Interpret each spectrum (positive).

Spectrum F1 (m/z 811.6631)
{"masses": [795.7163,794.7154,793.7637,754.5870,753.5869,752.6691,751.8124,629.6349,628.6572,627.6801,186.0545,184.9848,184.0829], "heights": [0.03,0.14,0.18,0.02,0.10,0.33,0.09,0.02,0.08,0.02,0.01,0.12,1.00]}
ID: Ion formula probably C47H92N2O6P+. This scan alone may not settle the call. Retention time: 21.9 min.

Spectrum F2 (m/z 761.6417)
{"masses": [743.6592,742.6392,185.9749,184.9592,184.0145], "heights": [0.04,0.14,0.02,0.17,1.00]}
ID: Ion formula probably C43H88N2O6P+. The selected precursor is its M+2 isotope peak. Retention time: 21.9 min.

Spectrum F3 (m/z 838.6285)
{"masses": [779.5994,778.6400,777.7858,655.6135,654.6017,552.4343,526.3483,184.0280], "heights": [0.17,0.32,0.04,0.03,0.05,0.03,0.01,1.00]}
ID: Ion formula probably C48H89NO8P+. Estimated probability 0.56. Retention time: 22.0 min.
Peak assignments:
  m/z 184.0280 C8H9O3P+•
  m/z 654.6017 C40H80NO5+

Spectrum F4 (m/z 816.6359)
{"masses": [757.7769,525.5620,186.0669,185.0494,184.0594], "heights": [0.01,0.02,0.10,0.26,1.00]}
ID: Tentatively the lipid PC 38:2 (C46H88NO8P, [M+H]+). The selected precursor is its M+2 isotope peak. Estimated probability 0.62. Retention time: 22.0 min.

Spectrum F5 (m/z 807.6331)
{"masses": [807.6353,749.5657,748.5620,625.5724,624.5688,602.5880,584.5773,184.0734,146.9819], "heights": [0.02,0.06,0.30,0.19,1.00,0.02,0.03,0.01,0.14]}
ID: Tentatively the lipid SM 40:2;O2 (C45H89N2O6P, [M+Na]+). Estimated probability 0.50. Retention time: 22.1 min.
Peak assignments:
  m/z 146.9819 C2H5NaO4P+
  m/z 624.5688 C40H75NNaO2+
  m/z 748.5620 C42H80NNaO6P+ (loss of C3H9N)
  m/z 807.6353 C45H89N2NaO6P+ precursor

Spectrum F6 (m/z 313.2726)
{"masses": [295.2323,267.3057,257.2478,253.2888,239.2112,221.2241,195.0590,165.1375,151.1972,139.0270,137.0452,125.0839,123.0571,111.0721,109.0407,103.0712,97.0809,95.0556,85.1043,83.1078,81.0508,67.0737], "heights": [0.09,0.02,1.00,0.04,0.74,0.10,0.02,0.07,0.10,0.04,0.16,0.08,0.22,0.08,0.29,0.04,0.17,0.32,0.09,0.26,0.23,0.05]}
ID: Ion formula probably C19H37O3+. Some main peaks are unassigned, so the spectrum may be mixed. Retention time: 22.2 min.

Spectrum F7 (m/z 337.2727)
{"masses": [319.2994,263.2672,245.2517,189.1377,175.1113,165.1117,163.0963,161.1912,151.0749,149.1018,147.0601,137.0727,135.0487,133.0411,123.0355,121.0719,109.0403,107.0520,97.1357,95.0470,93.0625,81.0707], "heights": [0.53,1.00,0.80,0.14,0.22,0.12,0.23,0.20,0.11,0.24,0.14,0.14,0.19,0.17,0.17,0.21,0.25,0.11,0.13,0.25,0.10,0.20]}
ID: Ion formula probably C21H37O3+. Some main peaks are unassigned, so the spectrum may be mixed. Retention time: 22.2 min.

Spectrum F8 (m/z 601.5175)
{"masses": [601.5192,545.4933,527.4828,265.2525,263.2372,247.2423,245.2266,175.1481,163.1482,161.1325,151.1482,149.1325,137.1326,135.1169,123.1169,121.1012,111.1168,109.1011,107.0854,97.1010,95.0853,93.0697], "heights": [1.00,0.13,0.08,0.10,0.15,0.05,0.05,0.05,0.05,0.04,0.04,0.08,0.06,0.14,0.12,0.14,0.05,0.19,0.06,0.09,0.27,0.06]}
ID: Ion formula probably C39H69O4+. Estimated probability 0.85. Retention time: 22.2 min.
Peak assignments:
  m/z 93.0697 C7H9+
  m/z 95.0853 C7H11+
  m/z 97.1010 C7H13+
  m/z 107.0854 C8H11+
  m/z 109.1011 C8H13+
  m/z 111.1168 C8H15+
  m/z 121.1012 C9H13+
  m/z 123.1169 C9H15+
  m/z 135.1169 C10H15+
  m/z 137.1326 C10H17+
  m/z 149.1325 C11H17+
  m/z 151.1482 C11H19+
  m/z 161.1325 C12H17+
  m/z 163.1482 C12H19+
  m/z 175.1481 C13H19+
  m/z 245.2266 C18H29+
  m/z 247.2423 C18H31+
  m/z 263.2372 C18H31O+
  m/z 265.2525 C18H33O+
  m/z 527.4828 C36H63O2+ (loss of C3H6O2)
  m/z 545.4933 C36H65O3+ (loss of C3H4O)
  m/z 601.5192 C39H69O4+ precursor

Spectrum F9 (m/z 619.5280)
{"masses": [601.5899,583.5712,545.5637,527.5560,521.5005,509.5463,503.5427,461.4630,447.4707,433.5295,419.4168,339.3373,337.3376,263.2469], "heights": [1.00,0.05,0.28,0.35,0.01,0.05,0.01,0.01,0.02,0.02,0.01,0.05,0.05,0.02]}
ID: Likely inorganic or metal-containing ion. Estimated probability 0.80. Retention time: 22.3 min.

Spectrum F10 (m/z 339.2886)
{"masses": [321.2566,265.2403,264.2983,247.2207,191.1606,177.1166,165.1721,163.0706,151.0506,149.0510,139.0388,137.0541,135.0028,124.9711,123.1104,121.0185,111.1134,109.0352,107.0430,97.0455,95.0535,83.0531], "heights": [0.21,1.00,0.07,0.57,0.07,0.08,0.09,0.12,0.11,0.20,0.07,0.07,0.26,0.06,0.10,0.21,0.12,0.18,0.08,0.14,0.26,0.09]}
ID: Ion formula C21H39O3+; adduct and structure open. This scan alone may not settle the call. Some main peaks are unassigned, so the spectrum may be mixed. Retention time: 22.3 min.

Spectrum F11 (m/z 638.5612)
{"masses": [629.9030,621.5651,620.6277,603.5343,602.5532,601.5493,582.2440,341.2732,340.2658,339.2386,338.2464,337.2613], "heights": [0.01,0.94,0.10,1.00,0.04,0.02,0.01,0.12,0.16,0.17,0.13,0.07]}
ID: Ion formula probably C39H74NO5+. The selected precursor is its M+2 isotope peak. Retention time: 22.3 min.

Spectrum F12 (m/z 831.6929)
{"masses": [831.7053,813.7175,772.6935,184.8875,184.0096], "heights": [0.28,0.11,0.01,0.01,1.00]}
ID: Ion formula probably C47H96N2O7P+. This scan alone may not settle the call. Some main peaks are unassigned, so the spectrum may be mixed. Retention time: 22.3 min.

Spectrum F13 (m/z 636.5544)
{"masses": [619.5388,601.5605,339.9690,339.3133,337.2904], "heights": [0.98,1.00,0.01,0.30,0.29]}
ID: Ion formula probably C39H74NO5+. This scan alone may not settle the call. Some main peaks are unassigned, so the spectrum may be mixed. Retention time: 22.4 min.

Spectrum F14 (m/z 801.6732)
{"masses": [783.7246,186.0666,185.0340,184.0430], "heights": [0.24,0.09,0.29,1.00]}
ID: Tentatively the lipid SM 41:2;O2 (C46H91N2O6P, [M+H]+). The selected precursor is its M+2 isotope peak. Estimated probability 0.51. Retention time: 22.4 min.

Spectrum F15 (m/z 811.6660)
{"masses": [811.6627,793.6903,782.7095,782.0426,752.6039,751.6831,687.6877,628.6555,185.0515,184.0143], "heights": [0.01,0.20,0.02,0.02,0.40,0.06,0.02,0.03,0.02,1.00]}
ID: Ion formula probably C47H92N2O6P+. This scan alone may not settle the call. Retention time: 22.4 min.

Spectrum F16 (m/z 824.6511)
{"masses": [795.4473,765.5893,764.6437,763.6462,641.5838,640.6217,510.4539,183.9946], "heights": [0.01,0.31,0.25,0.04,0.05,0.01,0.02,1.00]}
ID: C48H91NO7P+; most likely C48H90NO7P as [M+H]+. No structure assigned. This scan alone may not settle the call. Estimated probability 0.85. Retention time: 22.4 min.
Peak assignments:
  m/z 764.6437 C47H89O5P+•

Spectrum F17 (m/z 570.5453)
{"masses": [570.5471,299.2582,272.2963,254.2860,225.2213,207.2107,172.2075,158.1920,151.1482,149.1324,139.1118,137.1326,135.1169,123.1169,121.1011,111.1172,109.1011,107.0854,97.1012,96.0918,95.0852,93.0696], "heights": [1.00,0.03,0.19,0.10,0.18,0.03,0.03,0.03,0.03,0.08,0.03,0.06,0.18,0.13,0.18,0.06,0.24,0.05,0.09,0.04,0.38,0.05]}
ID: Ion formula probably C35H72NO4+. This scan alone may not settle the call. Estimated probability 0.55. Retention time: 22.5 min.
Peak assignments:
  m/z 93.0696 C7H9+
  m/z 95.0852 C7H11+
  m/z 97.1012 C7H13+
  m/z 107.0854 C8H11+
  m/z 109.1011 C8H13+
  m/z 111.1172 C8H15+
  m/z 121.1011 C9H13+
  m/z 123.1169 C9H15+
  m/z 135.1169 C10H15+
  m/z 137.1326 C10H17+
  m/z 139.1118 C9H15O+
  m/z 149.1324 C11H17+
  m/z 151.1482 C11H19+
  m/z 207.2107 C15H27+
  m/z 225.2213 C15H29O+
  m/z 299.2582 C18H35O3+
  m/z 570.5471 C35H72NO4+ precursor

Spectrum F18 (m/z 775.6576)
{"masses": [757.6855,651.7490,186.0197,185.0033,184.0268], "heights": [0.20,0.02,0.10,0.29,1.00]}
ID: Ion formula probably C44H90N2O6P+. The selected precursor is its M+2 isotope peak. Retention time: 22.5 min.

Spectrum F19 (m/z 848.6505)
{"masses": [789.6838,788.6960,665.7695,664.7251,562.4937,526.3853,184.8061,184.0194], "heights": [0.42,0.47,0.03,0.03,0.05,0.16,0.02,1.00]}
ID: Ion formula probably C50H91NO7P+. This scan alone may not settle the call. Some main peaks are unassigned, so the spectrum may be mixed. Retention time: 22.5 min.

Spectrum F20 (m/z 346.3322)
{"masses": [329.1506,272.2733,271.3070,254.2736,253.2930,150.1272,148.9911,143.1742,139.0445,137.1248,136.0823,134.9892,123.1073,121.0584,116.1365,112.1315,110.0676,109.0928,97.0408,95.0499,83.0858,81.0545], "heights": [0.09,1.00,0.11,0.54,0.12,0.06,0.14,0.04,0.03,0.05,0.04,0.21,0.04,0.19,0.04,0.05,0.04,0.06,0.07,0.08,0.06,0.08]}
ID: Small ions: 83.0858 C6H11+. No formula scored well. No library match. Retention time: 22.5 min.

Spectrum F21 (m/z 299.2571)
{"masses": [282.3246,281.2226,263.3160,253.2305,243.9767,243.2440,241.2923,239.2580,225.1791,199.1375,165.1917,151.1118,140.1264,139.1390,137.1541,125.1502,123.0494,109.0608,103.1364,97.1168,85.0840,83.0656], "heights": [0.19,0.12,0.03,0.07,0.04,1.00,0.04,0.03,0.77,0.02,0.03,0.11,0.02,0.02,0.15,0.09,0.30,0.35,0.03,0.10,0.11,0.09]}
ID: Ion formula C18H35O3+; adduct and structure open. This scan alone may not settle the call. Some main peaks are unassigned, so the spectrum may be mixed. Retention time: 22.5 min.

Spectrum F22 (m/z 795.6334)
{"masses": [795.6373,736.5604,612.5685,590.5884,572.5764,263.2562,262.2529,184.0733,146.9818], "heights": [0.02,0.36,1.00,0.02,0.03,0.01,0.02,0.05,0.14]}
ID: C44H89N2NaO6P+; most likely C44H89N2O6P as [M+Na]+. No structure assigned. Estimated probability 0.76. Retention time: 22.6 min.
Peak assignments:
  m/z 146.9818 C2H5NaO4P+
  m/z 612.5685 C39H75NNaO2+
  m/z 736.5604 C41H80NNaO6P+ (loss of C3H9N)
  m/z 795.6373 C44H89N2NaO6P+ precursor

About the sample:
MS platform: LTQ Velos ETD
Method: LC-MS/MS lipidomics positive mode
Run type: pooled QC
Title: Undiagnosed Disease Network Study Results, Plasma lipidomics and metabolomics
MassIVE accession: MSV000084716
